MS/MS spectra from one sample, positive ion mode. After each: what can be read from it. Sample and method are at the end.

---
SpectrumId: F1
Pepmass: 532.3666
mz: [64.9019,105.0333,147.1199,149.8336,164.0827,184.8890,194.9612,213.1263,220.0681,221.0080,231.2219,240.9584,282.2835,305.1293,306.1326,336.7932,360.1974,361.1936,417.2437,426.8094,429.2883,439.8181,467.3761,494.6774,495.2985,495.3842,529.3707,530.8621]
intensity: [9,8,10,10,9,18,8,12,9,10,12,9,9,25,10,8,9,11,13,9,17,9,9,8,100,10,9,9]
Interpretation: Best ion formula, uncertain: C32H51KN3O+. This ion alone may not settle the call. It comes off at 8.0 min.

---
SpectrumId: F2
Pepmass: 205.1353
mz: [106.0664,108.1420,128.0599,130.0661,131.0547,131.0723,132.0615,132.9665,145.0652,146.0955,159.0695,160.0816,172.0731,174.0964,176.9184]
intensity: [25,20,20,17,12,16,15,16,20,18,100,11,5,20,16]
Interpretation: Likely formula C12H16N2O ([M+H]+, ion C12H17N2O+). Some main peaks are unassigned, so the spectrum may be mixed. It comes off at 2.4 min.

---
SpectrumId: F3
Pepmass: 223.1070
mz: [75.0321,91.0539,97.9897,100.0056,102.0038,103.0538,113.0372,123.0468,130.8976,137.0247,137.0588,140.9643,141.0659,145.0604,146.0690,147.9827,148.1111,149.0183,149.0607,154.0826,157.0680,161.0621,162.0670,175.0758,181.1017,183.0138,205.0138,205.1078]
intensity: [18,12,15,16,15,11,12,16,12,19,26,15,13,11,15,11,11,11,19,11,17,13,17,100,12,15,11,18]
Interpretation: Best ion formula, uncertain: C11H15N2O3+. This scan alone may not settle the call. It comes off at 4.4 min.

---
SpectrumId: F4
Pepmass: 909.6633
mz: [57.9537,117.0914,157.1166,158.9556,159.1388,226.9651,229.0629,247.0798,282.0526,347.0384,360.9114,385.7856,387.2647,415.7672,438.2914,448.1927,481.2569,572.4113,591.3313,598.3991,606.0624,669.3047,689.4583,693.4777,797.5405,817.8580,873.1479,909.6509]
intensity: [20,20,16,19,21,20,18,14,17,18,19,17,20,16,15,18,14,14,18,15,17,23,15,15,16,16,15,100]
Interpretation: Best ion formula, uncertain: C52H93O12+. This ion alone may not settle the call. It comes off at 8.1 min.

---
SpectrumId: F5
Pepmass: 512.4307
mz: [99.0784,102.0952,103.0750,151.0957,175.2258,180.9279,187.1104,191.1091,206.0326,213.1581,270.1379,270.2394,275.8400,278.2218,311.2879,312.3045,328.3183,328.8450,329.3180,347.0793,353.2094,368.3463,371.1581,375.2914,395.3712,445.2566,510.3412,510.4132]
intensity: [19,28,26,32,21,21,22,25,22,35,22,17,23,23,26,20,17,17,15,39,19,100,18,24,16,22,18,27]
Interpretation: Best ion formula, uncertain: C30H58NO5+. Some main peaks are unassigned, so the spectrum may be mixed. It comes off at 6.4 min.

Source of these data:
Instrument: maXis
Dose: 10 µM
Run type: standard
Extract: methanol
Study: NIH Pharmacologically Active Library
Repository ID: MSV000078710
